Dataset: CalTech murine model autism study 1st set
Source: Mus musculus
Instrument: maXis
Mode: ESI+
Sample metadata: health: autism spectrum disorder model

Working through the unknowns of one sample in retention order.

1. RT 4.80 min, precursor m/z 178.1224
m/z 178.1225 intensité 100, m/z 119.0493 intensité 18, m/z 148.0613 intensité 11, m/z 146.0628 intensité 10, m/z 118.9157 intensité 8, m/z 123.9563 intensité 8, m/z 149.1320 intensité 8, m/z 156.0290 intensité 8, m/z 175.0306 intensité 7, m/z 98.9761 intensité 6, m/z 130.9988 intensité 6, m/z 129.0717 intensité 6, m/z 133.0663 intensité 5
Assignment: Ion formula C11H16NO+; adduct and structure open. A better scan would help confirm this.

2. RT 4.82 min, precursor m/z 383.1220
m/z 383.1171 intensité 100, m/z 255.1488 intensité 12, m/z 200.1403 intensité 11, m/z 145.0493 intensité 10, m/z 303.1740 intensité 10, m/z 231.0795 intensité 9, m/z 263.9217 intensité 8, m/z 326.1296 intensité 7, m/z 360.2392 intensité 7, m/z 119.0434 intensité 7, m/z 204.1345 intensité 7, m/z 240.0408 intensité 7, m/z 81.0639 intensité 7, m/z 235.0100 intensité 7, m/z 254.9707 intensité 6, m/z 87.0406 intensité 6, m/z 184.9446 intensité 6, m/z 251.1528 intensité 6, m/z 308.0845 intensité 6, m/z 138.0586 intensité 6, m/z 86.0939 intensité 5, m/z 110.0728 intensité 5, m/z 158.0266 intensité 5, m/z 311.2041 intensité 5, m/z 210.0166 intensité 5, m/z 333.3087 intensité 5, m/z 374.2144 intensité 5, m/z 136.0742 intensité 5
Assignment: Best ion formula, uncertain: C18H20N2NaO6+. Another ion of the same compound would help confirm this.

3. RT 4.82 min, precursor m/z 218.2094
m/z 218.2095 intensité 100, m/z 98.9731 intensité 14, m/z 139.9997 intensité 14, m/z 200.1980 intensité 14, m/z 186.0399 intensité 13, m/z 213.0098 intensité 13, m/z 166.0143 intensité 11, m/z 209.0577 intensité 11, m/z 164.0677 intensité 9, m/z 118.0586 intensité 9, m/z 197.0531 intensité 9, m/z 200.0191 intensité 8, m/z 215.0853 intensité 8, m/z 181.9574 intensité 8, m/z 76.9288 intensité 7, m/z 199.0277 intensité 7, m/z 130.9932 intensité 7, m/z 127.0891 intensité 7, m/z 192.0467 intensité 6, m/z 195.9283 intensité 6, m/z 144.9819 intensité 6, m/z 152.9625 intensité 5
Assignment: Best ion formula, uncertain: C12H28NO2+. A better scan would help confirm this.

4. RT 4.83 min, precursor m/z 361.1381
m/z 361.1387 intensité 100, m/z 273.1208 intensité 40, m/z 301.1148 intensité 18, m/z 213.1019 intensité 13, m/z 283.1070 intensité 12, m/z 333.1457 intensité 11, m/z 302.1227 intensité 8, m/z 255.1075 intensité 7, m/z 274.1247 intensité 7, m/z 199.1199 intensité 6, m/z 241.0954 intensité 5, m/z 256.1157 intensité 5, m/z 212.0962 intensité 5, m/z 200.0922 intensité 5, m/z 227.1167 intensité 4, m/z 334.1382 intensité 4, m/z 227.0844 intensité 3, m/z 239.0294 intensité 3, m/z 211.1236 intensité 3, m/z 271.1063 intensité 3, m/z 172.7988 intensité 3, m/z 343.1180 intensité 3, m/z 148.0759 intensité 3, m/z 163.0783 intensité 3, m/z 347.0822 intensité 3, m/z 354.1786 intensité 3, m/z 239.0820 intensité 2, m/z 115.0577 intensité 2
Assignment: Best ion formula, uncertain: C18H21N2O6+. A better scan would help confirm this.
Assigned peaks: 148.0759 C9H10NO+; 199.1199 C13H15N2+; 213.1019 C13H13N2O+; 227.1167 C14H15N2O+; 239.0294 C9H7N2O6+; 241.0954 C14H13N2O2+; 256.1157 C12H18NO5+; 271.1063 C15H15N2O3+ (loss of C3H6O3); 273.1208 C15H17N2O3+ (loss of C3H4O3); 283.1070 C16H15N2O3+ (loss of C2H6O3); 301.1148 C16H17N2O4+ (loss of C2H4O2); 361.1387 C18H21N2O6+ precursor

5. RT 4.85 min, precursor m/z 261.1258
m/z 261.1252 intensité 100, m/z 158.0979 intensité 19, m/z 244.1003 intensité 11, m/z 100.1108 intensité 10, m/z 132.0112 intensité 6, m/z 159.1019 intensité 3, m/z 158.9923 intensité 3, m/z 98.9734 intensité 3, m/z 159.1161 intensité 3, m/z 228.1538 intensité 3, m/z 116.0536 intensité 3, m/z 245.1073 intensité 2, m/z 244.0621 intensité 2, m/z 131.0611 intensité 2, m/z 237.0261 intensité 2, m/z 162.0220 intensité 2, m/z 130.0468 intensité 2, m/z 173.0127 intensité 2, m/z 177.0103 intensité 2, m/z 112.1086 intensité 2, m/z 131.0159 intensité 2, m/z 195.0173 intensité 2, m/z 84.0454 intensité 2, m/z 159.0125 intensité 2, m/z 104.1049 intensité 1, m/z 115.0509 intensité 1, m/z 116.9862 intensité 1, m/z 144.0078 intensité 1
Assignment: Best ion formula, uncertain: C11H21N2O3S+.
Assigned peaks: 100.1108 C6H14N+; 104.1049 C5H14NO+; 131.0159 C5H7O2S+; 132.0112 C4H6NO2S+; 158.0979 C8H16NS+; 162.0220 C5H8NO3S+ (loss of C6H13N); 244.1003 C11H18NO3S+ (loss of NH3); 261.1252 C11H21N2O3S+ precursor
Ranked candidates for C11H20N2O3S [M+H]+: 2-[(2-pentyl-1,3-thiazolidine-4-carbonyl)amino]acetic acid, CCCCCC1NC(C(=O)NCC(=O)O)CS1, p=14%; NC(CSCC(=O)N1CCCCCC1)C(=O)O, p=3%; something else, p=83%

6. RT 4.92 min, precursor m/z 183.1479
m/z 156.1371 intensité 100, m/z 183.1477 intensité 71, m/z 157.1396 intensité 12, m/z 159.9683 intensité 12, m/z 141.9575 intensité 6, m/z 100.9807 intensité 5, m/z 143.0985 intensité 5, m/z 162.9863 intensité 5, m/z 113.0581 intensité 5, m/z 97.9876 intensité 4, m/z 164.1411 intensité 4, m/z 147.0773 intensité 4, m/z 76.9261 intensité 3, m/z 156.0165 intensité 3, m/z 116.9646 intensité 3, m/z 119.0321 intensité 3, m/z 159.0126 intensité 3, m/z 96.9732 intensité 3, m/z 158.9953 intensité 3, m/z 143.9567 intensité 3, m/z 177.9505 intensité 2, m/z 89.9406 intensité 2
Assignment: Ion C10H19N2O+, likely [M+H]+ of C10H18N2O; structure open. A better scan would help confirm this.
Assigned peaks: 156.1371 C9H18NO+ (loss of HCN); 183.1477 C10H19N2O+ precursor

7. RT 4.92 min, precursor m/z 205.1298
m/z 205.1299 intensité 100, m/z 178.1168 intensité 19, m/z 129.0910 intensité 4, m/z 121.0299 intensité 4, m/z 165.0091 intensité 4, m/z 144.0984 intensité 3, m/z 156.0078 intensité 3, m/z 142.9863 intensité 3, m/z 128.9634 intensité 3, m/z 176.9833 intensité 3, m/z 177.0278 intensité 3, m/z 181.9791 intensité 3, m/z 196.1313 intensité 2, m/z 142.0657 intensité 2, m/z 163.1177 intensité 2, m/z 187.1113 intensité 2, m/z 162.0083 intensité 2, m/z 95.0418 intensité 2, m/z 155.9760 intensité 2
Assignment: Ion formula C10H18N2NaO+; adduct and structure open. A better scan would help confirm this.

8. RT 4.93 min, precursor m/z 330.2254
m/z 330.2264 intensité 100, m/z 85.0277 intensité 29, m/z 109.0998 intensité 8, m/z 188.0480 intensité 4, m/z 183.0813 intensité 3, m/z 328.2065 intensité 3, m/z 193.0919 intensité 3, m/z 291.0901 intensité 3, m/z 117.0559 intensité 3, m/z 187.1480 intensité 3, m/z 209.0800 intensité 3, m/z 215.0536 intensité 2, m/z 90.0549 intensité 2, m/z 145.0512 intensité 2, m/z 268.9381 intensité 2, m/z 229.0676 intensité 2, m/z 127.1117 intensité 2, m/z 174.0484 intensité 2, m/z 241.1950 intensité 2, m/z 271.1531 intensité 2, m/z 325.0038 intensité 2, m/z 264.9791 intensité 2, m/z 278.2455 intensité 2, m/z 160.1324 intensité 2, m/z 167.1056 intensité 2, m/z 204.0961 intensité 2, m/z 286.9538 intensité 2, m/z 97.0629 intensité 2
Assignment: Best ion formula, uncertain: C17H32NO5+.
Assigned peaks: 85.0277 C4H5O2+; 90.0549 C3H8NO2+; 97.0629 C6H9O+; 109.0998 C8H13+; 127.1117 C8H15O+; 160.1324 C8H18NO2+; 167.1056 C10H15O2+; 187.1480 C14H19+; 271.1531 C14H23O5+ (loss of C3H9N); 330.2264 C17H32NO5+ precursor

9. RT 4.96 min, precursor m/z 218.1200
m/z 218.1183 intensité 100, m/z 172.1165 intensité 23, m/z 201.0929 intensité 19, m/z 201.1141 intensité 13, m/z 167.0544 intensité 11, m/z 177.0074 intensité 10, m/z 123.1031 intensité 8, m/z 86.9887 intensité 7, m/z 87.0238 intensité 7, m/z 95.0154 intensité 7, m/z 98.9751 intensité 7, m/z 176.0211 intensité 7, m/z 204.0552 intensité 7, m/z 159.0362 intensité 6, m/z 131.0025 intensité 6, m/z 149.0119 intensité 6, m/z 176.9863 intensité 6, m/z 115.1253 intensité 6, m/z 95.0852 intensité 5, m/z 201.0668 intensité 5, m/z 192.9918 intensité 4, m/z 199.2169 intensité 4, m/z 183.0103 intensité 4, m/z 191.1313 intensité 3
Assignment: Best ion formula, uncertain: C10H20NO2S+. A better scan would help confirm this.

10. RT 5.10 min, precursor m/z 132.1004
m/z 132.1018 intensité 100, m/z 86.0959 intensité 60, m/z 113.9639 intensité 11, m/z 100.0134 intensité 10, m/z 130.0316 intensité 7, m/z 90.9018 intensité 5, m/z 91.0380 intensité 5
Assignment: [M+H]+ of C6H13NO2; a weak lead is Leucine, CC(C)CC(N)C(=O)O or something close to it. Class: Carboxylic acids and derivatives. A better scan would help confirm this.
Assigned peaks: 86.0959 C5H12N+ (loss of CH2O2); 132.1018 C6H14NO2+ precursor
Ranked candidates for C6H13NO2 [M+H]+: Leucine, CC(C)CC(N)C(=O)O, p=57%; Isoleucine, CCC(C)C(N)C(=O)O, p=5%; something else, p=38%

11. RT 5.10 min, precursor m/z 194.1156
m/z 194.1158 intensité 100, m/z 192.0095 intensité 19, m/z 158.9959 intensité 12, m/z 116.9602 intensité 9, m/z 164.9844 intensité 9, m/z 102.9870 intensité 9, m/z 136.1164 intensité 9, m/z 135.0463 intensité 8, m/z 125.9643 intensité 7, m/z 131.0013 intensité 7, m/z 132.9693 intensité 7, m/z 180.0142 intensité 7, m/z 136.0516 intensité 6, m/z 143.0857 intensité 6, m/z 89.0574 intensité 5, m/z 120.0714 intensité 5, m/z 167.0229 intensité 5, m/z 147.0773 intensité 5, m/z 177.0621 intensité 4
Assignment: Ion formula C11H16NO2+; adduct and structure open. A better scan would help confirm this.

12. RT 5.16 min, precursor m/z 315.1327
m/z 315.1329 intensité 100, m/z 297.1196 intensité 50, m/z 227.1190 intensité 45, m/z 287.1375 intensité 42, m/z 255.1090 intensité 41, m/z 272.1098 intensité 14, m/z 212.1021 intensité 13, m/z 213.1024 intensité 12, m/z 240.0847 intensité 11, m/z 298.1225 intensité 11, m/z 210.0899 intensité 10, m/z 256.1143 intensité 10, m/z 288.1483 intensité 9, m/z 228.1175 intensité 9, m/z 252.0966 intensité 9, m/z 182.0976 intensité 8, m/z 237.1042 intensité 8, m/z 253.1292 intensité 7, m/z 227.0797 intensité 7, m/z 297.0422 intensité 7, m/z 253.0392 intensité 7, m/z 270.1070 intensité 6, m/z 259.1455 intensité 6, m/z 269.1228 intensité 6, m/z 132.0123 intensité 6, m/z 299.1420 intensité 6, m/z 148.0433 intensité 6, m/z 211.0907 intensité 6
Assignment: Ion C17H19N2O4+, likely [M+H]+ of C17H18N2O4; structure open.

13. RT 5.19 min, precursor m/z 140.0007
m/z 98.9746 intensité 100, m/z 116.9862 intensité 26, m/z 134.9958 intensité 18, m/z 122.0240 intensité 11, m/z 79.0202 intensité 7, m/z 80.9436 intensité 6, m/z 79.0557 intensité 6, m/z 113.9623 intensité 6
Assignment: Reads as inorganic or metal-containing ion.

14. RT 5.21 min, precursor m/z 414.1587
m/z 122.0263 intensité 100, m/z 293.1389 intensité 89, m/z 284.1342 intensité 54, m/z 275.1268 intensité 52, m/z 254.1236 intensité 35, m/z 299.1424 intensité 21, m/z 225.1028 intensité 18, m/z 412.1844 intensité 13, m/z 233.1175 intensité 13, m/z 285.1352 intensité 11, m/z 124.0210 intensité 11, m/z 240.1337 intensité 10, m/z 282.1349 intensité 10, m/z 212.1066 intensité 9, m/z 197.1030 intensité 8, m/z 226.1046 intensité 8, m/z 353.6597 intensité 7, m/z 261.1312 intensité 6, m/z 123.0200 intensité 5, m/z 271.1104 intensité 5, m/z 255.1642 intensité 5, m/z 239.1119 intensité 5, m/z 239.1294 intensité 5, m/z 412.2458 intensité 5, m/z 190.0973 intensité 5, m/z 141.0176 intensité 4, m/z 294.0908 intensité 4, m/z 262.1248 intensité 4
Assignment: No confident match or formula.

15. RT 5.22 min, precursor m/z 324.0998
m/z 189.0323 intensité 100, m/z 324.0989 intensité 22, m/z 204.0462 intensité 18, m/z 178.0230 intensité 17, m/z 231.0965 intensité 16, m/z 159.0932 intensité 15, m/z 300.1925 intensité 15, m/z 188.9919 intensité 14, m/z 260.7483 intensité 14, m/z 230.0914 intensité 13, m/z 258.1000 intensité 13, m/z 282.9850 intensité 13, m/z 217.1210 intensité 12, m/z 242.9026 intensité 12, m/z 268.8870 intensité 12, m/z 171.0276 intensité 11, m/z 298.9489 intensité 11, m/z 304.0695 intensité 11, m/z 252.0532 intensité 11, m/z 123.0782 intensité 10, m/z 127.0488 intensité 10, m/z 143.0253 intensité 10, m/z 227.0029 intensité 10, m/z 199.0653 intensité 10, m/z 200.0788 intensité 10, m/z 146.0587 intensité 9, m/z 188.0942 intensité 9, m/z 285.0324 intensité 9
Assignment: Tentative formulas, best first: C14H18N3O4S+ 0.22.
